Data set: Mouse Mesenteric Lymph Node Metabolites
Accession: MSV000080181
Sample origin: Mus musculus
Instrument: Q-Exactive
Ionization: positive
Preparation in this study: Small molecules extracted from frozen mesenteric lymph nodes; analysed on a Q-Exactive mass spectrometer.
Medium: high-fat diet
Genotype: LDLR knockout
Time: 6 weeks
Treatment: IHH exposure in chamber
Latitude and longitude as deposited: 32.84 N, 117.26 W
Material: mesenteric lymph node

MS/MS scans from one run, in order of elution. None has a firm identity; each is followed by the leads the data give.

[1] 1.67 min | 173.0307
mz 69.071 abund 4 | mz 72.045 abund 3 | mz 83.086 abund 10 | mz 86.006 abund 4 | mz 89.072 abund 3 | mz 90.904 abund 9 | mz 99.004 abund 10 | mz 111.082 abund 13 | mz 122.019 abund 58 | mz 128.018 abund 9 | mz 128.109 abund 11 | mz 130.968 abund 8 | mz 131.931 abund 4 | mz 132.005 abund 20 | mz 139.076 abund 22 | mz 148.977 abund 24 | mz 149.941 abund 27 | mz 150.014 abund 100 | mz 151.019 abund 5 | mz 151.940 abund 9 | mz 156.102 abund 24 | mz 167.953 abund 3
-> Unknown.

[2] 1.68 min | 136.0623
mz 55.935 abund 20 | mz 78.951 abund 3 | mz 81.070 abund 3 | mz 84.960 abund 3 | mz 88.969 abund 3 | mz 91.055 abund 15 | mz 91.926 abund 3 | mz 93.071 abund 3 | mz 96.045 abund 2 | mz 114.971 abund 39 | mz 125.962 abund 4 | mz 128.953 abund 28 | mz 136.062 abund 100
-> Tentative composition C5H6N5+. Possibly formed in the source.

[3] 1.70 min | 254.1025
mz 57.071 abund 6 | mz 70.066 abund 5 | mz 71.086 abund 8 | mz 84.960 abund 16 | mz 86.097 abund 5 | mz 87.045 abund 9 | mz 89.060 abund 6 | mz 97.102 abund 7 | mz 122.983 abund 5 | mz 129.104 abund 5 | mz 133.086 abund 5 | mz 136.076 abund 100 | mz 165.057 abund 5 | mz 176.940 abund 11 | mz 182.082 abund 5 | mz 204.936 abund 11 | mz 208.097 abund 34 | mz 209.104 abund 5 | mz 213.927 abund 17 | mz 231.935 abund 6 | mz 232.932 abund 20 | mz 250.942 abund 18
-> [M+H]+ of C12H15NO5; a weak lead is N-Lactoyl-tyrosine (N-Lac-Tyr), CC(O)C(=O)NC(Cc1ccc(O)cc1)C(=O)O or something close to it. Likely class: Carboxylic acids and derivatives. Estimated probability 0.52.
Fragment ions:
- 57.071 C4H9+
- 70.066 C4H8N+
- 71.086 C5H11+
- 86.097 C5H12N+
- 87.045 C4H7O2+
- 89.060 C4H9O2+
- 97.102 C7H13+
- 133.086 C6H13O3+
- 136.076 C8H10NO+
- 182.082 C9H12NO3+
- 208.097 C11H14NO3+
Chance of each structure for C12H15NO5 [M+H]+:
- N-Lactoyl-tyrosine (N-Lac-Tyr), CC(O)C(=O)NC(Cc1ccc(O)cc1)C(=O)O: 31%
- COCC(=O)NC(Cc1ccc(O)cc1)C(=O)O: 4%
- something else: 65%

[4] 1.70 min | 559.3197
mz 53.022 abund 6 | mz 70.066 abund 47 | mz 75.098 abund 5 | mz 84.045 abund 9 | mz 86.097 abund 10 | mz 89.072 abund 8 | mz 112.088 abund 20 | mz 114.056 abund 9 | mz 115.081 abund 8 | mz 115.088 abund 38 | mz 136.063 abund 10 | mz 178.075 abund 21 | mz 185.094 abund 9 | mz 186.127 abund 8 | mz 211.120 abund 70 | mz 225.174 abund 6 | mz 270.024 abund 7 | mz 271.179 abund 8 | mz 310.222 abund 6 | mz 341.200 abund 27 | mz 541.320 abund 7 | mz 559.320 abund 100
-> Fragments with one fitting formula: 114.056 C5H8NO2+, 89.072 C3H9N2O+, 86.097 C5H12N+, 84.045 C4H6NO+, 70.066 C4H8N+.

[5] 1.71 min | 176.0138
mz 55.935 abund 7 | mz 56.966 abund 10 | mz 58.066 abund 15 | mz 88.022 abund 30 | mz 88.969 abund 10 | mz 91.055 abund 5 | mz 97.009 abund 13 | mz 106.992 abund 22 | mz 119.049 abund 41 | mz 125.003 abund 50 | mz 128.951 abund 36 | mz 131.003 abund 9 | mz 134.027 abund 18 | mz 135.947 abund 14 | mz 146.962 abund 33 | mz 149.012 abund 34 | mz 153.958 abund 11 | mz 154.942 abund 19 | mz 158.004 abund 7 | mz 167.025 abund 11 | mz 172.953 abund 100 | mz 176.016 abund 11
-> No annotation.

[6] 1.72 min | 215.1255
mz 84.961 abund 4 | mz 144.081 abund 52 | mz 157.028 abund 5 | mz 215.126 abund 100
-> The ion is C9H20NaO4+. This ion alone may not settle the call.

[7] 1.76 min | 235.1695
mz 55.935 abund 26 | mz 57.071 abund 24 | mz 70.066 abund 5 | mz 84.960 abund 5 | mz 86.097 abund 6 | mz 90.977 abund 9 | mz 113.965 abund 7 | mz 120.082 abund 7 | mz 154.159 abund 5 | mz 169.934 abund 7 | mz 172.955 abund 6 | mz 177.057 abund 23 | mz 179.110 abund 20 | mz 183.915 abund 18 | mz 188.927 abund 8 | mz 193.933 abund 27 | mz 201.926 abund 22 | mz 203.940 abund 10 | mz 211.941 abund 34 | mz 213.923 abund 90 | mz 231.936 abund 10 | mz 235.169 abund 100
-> Tentative composition C15H23O2+. This spectrum alone may not be enough to confirm it. Some main peaks are unassigned, so the spectrum may be mixed.

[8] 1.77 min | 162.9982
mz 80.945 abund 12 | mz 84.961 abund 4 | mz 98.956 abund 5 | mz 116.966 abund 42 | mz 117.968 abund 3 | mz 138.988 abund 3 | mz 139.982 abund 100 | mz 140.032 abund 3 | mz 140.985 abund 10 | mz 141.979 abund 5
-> Reads as inorganic or metal-containing ion. Estimated probability 0.80.

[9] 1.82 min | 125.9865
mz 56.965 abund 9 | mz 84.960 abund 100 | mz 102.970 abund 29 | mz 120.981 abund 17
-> Probably not a sample metabolite as such: calcium adduct ion, CaC3H4NO2+. Estimated probability 0.65.

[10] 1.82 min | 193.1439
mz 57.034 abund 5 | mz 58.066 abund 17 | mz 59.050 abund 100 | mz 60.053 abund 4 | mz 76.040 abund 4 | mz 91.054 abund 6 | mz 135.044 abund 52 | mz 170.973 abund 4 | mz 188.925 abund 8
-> Ion C9H21O4+, likely [M+H]+ of C9H20O4; structure open. Estimated probability 0.76.
Fragment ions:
- 57.034 C3H5O+
- 59.050 C3H7O+
- 91.054 C7H7+
Chance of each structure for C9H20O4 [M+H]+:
- 2-[2-(2-hydroxypropoxy)propoxy]propan-1-ol, CC(O)COC(C)COC(C)CO: 11%
- 2-[2-(3-hydroxypropoxy)propoxy]propan-1-ol, CC(CO)OCC(C)OCCCO: 4%
- something else: 85%

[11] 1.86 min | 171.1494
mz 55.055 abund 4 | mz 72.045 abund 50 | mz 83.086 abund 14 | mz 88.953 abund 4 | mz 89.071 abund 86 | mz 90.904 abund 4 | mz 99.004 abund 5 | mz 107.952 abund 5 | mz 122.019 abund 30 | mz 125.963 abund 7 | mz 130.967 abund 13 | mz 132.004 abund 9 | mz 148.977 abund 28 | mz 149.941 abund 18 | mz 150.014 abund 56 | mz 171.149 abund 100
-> The ion is C9H19N2O+. This scan alone may not settle the call.

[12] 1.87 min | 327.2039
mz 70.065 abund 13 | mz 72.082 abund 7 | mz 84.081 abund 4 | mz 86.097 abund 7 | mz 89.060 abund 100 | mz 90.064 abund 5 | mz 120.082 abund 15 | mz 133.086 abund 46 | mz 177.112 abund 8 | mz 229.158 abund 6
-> Fragments with one fitting formula: 89.060 C4H9O2+, 86.097 C5H12N+, 72.082 C4H10N+, 70.065 C4H8N+.

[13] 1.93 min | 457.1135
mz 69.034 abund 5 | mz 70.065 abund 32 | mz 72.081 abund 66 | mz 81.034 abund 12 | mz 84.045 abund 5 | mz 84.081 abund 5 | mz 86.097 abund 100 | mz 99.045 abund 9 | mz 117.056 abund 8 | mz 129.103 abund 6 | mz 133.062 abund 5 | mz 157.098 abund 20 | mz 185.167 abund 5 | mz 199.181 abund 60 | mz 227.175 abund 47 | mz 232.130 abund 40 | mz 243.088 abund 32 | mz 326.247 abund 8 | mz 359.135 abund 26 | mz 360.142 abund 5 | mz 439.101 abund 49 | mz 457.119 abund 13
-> Tentatively flavin mononucleotide, Cc1cc2nc3c(O)nc(=O)nc-3n(CC(O)C(O)C(O)COP(=O)(O)O)c2cc1C (C17H21N4O9P, [M+H]+). Likely class: Pteridines and derivatives. Estimated probability 0.51.
Fragment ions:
- 69.034 C4H5O+
- 70.065 C4H8N+
- 72.081 C4H10N+
- 81.034 C5H5O+
- 84.045 C4H6NO+
- 84.081 C5H10N+
- 86.097 C5H12N+
- 99.045 C5H7O2+
- 117.056 C5H9O3+
- 129.103 C6H13N2O+
- 157.098 C7H13N2O2+
- 232.130 C9H18N3O4+
- 359.135 C17H19N4O5+
- 439.101 C17H20N4O8P+
Chance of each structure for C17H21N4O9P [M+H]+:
- flavin mononucleotide, Cc1cc2nc3c(O)nc(=O)nc-3n(CC(O)C(O)C(O)COP(=O)(O)O)c2cc1C: 51%
- Cc1cc2nc3c(=O)[nH]c(=O)nc-3n(CC(O)C(OP(=O)(O)O)C(O)CO)c2cc1C: 8%
- Cc1cc2nc3c(=O)[nH]c(=O)nc-3n(CC(O)C(O)C(CO)OP(=O)(O)O)c2cc1C: 6%
- Cc1ccc2c(nc3c(=O)[nH]c(=O)nc-3n2CC(O)C(O)C(O)COP(=O)(O)O)c1C: 5%
- something else: 30%

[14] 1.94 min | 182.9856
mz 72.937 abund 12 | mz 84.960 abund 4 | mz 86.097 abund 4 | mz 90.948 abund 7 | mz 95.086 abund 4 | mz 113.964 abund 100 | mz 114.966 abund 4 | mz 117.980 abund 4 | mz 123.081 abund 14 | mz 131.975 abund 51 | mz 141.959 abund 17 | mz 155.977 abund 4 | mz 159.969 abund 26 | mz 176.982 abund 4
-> Reads as inorganic or metal-containing ion. Estimated probability 0.80.

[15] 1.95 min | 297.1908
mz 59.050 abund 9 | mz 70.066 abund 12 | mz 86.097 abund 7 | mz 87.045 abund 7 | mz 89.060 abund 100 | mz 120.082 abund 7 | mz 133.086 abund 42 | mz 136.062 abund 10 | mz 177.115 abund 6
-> Fragments with one fitting formula: 89.060 C4H9O2+, 87.045 C4H7O2+, 86.097 C5H12N+, 70.066 C4H8N+, 59.050 C3H7O+.

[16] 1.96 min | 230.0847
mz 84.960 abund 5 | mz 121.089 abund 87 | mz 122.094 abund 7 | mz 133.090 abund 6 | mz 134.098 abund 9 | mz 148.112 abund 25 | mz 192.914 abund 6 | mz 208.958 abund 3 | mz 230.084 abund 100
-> Tentative composition C10H16NO3S+. This spectrum alone may not be enough to confirm it. Estimated probability 0.73.
Fragment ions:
- 121.089 C8H11N+•
- 148.112 C10H14N+
- 230.084 C10H16NO3S+ precursor
Chance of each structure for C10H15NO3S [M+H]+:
- Cc1cccc(C)c1NCCS(=O)(=O)O (in silico): 6%
- Cc1ccc(N(C)CCS(=O)(=O)O)cc1 (in silico): 4%
- something else: 90%

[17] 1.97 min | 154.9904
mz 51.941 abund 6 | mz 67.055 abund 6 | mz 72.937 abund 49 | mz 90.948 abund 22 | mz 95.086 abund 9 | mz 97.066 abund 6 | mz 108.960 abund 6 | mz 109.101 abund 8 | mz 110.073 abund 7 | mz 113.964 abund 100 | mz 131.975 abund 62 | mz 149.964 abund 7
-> Reads as inorganic or metal-containing ion. Estimated probability 0.80.

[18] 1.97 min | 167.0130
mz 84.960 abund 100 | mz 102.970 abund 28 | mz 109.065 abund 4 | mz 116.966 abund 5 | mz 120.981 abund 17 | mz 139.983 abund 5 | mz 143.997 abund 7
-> Reads as inorganic or metal-containing ion. Estimated probability 0.80.

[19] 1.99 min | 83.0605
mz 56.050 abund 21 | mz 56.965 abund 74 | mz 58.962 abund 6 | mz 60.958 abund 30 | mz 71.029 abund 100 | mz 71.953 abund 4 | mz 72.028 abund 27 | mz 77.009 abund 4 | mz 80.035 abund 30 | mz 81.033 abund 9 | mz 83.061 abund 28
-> Tentative composition C4H7N2+. This spectrum alone may not be enough to confirm it. Some main peaks are unassigned, so the spectrum may be mixed.

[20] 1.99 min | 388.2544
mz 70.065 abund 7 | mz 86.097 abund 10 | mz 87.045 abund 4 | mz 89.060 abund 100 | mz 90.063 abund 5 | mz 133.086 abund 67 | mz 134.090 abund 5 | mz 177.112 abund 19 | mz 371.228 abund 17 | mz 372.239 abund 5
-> [M+NH4]+ of C16H34O9, probably Octaethylene glycol, OCCOCCOCCOCCOCCOCCOCCOCCO. Likely class: Organooxygen compounds. Estimated probability 0.88.
Fragment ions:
- 89.060 C4H9O2+ (*CCOCCO)
- 133.086 C6H13O3+ (*CCOCCOCCO)
- 177.112 C8H17O4+ (*CCOCCOCCOCCO)
- 371.228 C16H35O9+
Chance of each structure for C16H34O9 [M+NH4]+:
- Octaethylene glycol, OCCOCCOCCOCCOCCOCCOCCOCCO: 88%
- something else: 12%

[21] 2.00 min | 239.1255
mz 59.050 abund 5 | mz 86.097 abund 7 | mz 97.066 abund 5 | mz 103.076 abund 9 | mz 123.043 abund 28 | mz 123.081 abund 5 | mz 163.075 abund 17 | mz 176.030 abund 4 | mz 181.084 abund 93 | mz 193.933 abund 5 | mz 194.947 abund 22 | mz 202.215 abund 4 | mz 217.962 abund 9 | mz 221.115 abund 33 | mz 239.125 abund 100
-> Ion C11H20NaO4+, likely [M+Na]+ of C11H20O4; structure open. This scan alone may not settle the call. Estimated probability 0.83.
Fragment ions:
- 59.050 C3H7O+
- 97.066 C6H9O+
- 103.076 C5H11O2+
- 123.043 C7H7O2+
- 123.081 C8H11O+
- 181.084 C8H14NaO3+
- 221.115 C11H18NaO3+
- 239.125 C11H20NaO4+ precursor

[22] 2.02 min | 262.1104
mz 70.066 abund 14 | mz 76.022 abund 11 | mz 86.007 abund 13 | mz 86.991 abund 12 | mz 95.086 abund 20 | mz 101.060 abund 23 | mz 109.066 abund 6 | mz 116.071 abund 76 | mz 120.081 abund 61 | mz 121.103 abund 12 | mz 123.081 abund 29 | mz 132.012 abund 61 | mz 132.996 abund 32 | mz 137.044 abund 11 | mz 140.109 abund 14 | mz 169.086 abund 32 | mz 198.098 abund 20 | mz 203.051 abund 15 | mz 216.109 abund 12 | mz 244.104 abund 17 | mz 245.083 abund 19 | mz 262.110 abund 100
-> Ion C11H20NO4S+, likely [M+H]+ of C11H19NO4S; structure open. Likely class: Carboxylic acids and derivatives. Estimated probability 0.90.
Fragment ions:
- 70.066 C4H8N+
- 76.022 C2H6NS+
- 86.007 C3H4NS+
- 86.991 C3H3OS+
- 95.086 C7H11+
- 101.060 C5H9O2+
- 109.066 C7H9O+
- 116.071 C5H10NO2+
- 120.081 C8H10N+
- 123.081 C8H11O+
- 132.012 C4H6NO2S+
- 132.996 C4H5O3S+
- 169.086 C9H13O3+
- 245.083 C11H17O4S+
- 262.110 C11H20NO4S+ precursor
Chance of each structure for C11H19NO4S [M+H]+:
- O=C(O)CCCCCCC1NC(C(=O)O)CS1 (in silico): 15%
- something else: 85%
